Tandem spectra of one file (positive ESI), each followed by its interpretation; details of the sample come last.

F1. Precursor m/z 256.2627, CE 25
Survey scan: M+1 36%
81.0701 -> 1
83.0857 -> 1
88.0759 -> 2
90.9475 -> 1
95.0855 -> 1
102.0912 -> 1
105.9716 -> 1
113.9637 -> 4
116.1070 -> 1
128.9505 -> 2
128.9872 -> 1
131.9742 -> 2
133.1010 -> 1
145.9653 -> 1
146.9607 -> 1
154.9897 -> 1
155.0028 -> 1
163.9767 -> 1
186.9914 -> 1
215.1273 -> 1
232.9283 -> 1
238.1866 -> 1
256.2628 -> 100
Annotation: Tentative composition C16H34NO+. This scan alone may not settle the call. Eluted at 8.2 min.

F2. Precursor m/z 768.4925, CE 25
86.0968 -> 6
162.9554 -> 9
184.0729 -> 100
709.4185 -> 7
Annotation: C40H76KNO8P+; most likely C40H76NO8P as [M+K]+. No structure assigned. Likely class: Glycerophospholipids. Another ion of the same compound would help confirm this. The spectrum may be mixed. Eluted at 8.3 min.
Fragment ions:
162.9554 C2H5KO4P+
86.0968 C5H12N+

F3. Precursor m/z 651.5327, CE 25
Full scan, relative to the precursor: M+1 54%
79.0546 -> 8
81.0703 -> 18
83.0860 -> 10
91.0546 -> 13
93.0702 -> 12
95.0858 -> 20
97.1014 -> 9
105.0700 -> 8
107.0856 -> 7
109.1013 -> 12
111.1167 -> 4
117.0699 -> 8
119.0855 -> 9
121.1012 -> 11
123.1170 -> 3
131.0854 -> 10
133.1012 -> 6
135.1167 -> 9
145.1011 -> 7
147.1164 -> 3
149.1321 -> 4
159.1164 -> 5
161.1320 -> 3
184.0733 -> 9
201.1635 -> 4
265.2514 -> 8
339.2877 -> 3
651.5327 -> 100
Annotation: Ranked ion formulas (unconfirmed): C43H71O4+ (score 0.84, explains 96%); C35H75N2O6S+ (score 0.11, explains 96%). Under C43H71O4+: main product ions: 201.1635 C15H21+, 161.1320 C12H17+, 159.1164 C12H15+, 149.1321 C11H17+, 147.1164 C11H15+, 145.1011 C11H13+, 135.1167 C10H15+, 133.1012 C10H13+, 131.0854 C10H11+, 123.1170 C9H15+, 121.1012 C9H13+, 119.0855 C9H11+, 117.0699 C9H9+, 111.1167 C8H15+, 109.1013 C8H13+, 107.0856 C8H11+, 105.0700 C8H9+, 97.1014 C7H13+, 95.0858 C7H11+, 93.0702 C7H9+, 91.0546 C7H7+, 83.0860 C6H11+, 81.0703 C6H9+, 79.0546 C6H7+. Eluted at 8.3 min.

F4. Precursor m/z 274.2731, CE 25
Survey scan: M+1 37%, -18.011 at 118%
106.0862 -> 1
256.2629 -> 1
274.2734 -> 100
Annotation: Composition C16H36NO2+; not identified further. This scan alone may not settle the call. Eluted at 8.1 min.
Chance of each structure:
Palmitic acid, CCCCCCCCCCCCCCCC(=O)O as [M+NH4]+ (0.22)
Lauryldiethanolamine, CCCCCCCCCCCCN(CCO)CCO as [M+H]+ (0.05)
not listed (0.73)
Fragment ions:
274.2734 precursor
256.2629 C16H34NO+
106.0862 C4H12NO2+

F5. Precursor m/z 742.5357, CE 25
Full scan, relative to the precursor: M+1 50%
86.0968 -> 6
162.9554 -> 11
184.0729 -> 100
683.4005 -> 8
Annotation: Tentative composition C41H77NO8P+. Likely class: Glycerophospholipids. Eluted at 8.2 min.
Fragment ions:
184.0729 C5H15NO4P+
86.0968 C5H12N+

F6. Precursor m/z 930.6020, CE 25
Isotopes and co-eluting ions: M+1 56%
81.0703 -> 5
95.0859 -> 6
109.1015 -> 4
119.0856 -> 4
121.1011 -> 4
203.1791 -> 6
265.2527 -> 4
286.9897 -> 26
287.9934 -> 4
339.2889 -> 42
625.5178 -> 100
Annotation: A weak lead: PI 40:5, C49H85O13P, [M+NH4]+. Eluted at 8.2 min.
Fragment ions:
339.2889 C21H39O3+
203.1791 C15H23+
95.0859 C7H11+
81.0703 C6H9+

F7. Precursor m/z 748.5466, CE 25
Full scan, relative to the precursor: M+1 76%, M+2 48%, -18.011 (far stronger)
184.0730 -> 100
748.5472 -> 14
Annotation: C40H79NO9P+; most likely C40H78NO9P as [M+H]+. No structure assigned. Likely class: Glycerophospholipids. Eluted at 8.3 min.
Fragment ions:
748.5472 precursor
184.0730 C5H15NO4P+

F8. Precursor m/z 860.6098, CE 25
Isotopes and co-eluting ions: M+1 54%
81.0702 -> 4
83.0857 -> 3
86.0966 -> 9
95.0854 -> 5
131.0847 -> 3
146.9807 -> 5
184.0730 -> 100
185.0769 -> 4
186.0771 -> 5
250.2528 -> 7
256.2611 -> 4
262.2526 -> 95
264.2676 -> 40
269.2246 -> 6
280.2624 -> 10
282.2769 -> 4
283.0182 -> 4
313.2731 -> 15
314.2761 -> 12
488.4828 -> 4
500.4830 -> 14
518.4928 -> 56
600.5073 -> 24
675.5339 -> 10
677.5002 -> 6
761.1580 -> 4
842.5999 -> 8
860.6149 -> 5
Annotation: Low-mass fragments fit 95.0854 C7H11+, 86.0966 C5H12N+. Eluted at 8.3 min.

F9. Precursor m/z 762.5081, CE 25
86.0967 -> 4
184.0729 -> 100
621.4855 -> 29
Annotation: Composition C43H73NO8P+; not identified further. Likely class: Glycerophospholipids. This scan alone may not settle the call. The spectrum may be mixed. Eluted at 8.3 min.
Fragment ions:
184.0729 C5H15NO4P+

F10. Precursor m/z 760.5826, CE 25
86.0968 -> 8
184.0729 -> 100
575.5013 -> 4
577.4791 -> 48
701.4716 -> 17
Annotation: C42H83NO8P+; most likely C42H82NO8P as [M+H]+. No structure assigned. Likely class: Glycerophospholipids. The spectrum may be mixed. Eluted at 8.3 min.
Fragment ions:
184.0729 C5H15NO4P+
86.0968 C5H12N+

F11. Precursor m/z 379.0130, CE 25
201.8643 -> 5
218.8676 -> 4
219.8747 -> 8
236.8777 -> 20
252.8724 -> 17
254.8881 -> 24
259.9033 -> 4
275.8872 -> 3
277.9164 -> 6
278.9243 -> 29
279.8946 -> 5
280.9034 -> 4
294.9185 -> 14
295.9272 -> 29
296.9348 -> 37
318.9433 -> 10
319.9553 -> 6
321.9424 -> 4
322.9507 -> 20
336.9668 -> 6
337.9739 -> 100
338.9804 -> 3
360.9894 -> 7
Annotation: Reads as inorganic or metal-containing ion. Eluted at 8.2 min.

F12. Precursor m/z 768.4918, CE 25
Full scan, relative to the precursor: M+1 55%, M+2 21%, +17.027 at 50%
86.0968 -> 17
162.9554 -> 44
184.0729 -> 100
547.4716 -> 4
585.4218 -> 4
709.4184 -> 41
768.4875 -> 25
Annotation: C40H76KNO8P+; most likely C40H76NO8P as [M+K]+. No structure assigned. Likely class: Glycerophospholipids. Another ion of the same compound would help confirm this. Eluted at 8.4 min.
Fragment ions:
768.4875 precursor
162.9554 C2H5KO4P+
86.0968 C5H12N+

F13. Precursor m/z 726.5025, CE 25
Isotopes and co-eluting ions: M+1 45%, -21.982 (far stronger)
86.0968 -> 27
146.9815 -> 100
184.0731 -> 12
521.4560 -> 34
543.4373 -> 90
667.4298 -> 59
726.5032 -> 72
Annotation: Tentative composition C38H74NNaO8P+. Likely class: Glycerophospholipids. Eluted at 8.2 min.
Fragment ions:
726.5032 precursor
667.4298 C35H65NaO8P+
543.4373 C33H60NaO4+
146.9815 C2H5NaO4P+
86.0968 C5H12N+

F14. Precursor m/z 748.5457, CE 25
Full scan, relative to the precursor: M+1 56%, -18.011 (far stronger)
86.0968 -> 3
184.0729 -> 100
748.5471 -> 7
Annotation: Likely the lipid PC 32:1;O (C40H78NO9P, [M+H]+). Eluted at 8.2 min.
Fragment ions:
748.5471 precursor
184.0729 C5H15NO4P+

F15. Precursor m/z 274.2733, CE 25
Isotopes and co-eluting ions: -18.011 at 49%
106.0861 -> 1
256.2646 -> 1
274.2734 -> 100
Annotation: Composition C16H36NO2+; not identified further. This scan alone may not settle the call. Eluted at 8.4 min.
Chance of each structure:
Palmitic acid, CCCCCCCCCCCCCCCC(=O)O as [M+NH4]+ (0.30)
Lauryldiethanolamine, CCCCCCCCCCCCN(CCO)CCO as [M+H]+ (0.07)
not listed (0.63)
Fragment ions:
274.2734 precursor
256.2646 C16H34NO+
106.0861 C4H12NO2+

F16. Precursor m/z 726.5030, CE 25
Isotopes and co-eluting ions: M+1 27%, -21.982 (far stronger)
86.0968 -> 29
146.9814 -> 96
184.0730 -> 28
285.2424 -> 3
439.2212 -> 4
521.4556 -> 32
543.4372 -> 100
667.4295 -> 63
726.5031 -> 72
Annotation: C38H74NNaO8P+; most likely C38H74NO8P as [M+Na]+. No structure assigned. Likely class: Glycerophospholipids. Eluted at 8.3 min.
Fragment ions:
726.5031 precursor
667.4295 C35H65NaO8P+
543.4372 C33H60NaO4+
146.9814 C2H5NaO4P+
86.0968 C5H12N+

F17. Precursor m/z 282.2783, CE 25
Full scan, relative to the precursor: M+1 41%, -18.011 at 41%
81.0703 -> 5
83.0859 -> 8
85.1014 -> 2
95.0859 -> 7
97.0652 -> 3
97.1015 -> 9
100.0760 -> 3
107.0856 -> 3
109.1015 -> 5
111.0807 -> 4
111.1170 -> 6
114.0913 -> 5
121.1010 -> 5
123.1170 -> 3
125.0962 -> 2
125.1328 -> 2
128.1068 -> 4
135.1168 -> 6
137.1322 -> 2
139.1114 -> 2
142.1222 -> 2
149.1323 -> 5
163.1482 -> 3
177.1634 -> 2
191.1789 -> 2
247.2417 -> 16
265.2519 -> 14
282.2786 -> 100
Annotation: A weak lead: FA 18:1 amide, C18H35NO, [M+H]+. Eluted at 8.3 min.
Fragment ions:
282.2786 precursor
265.2519 C18H33O+
247.2417 C18H31+
149.1323 C11H17+
142.1222 C8H16NO+
139.1114 C9H15O+
137.1322 C10H17+
135.1168 C10H15+
128.1068 C7H14NO+
125.1328 C9H17+
125.0962 C8H13O+
123.1170 C9H15+
121.1010 C9H13+
114.0913 C6H12NO+
111.1170 C8H15+
111.0807 C7H11O+
109.1015 C8H13+
107.0856 C8H11+
100.0760 C5H10NO+
97.1015 C7H13+
97.0652 C6H9O+
95.0859 C7H11+
85.1014 C6H13+
83.0859 C6H11+
81.0703 C6H9+

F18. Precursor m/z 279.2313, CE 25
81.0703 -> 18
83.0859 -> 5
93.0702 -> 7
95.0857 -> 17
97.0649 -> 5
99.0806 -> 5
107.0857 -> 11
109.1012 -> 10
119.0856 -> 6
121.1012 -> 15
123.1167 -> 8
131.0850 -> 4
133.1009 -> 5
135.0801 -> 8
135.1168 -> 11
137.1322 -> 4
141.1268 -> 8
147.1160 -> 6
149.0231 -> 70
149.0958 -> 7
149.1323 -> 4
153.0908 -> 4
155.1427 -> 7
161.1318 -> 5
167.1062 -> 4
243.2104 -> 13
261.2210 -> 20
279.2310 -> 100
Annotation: Composition C18H31O2+; not identified further. Likely class: Fatty Acyls. Eluted at 8.2 min.
Fragment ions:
279.2310 precursor
261.2210 C18H29O+
243.2104 C18H27+
167.1062 C10H15O2+
161.1318 C12H17+
155.1427 C10H19O+
153.0908 C9H13O2+
149.1323 C11H17+
149.0958 C10H13O+
147.1160 C11H15+
141.1268 C9H17O+
137.1322 C10H17+
135.1168 C10H15+
135.0801 C9H11O+
133.1009 C10H13+
131.0850 C10H11+
123.1167 C9H15+
121.1012 C9H13+
119.0856 C9H11+
109.1012 C8H13+
107.0857 C8H11+
99.0806 C6H11O+
97.0649 C6H9O+
95.0857 C7H11+
93.0702 C7H9+
83.0859 C6H11+
81.0703 C6H9+

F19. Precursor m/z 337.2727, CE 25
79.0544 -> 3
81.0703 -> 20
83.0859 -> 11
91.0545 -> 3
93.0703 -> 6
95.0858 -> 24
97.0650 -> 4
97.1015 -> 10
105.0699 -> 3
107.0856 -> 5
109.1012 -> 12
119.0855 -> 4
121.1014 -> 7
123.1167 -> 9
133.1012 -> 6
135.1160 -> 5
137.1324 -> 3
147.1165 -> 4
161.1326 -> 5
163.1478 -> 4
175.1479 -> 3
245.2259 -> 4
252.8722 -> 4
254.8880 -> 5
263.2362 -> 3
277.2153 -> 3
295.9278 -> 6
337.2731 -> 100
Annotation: C21H37O3+; most likely C21H38O4 as [M+H-H2O]+. No structure assigned. Eluted at 8.1 min.
Fragment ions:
337.2731 precursor
245.2259 C18H29+
175.1479 C13H19+
163.1478 C12H19+
161.1326 C12H17+
147.1165 C11H15+
137.1324 C10H17+
135.1160 C10H15+
133.1012 C10H13+
123.1167 C9H15+
121.1014 C9H13+
119.0855 C9H11+
109.1012 C8H13+
107.0856 C8H11+
105.0699 C8H9+
97.1015 C7H13+
97.0650 C6H9O+
95.0858 C7H11+
93.0703 C7H9+
91.0545 C7H7+
83.0859 C6H11+
81.0703 C6H9+
79.0544 C6H7+

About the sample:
Sample origin: Homo sapiens
Acquired on: ABI Sciex 6600 TripleTOF
Material: Cultured cells
Strain: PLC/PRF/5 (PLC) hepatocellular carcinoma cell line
Genotype: circLARP2 knockout
Sample: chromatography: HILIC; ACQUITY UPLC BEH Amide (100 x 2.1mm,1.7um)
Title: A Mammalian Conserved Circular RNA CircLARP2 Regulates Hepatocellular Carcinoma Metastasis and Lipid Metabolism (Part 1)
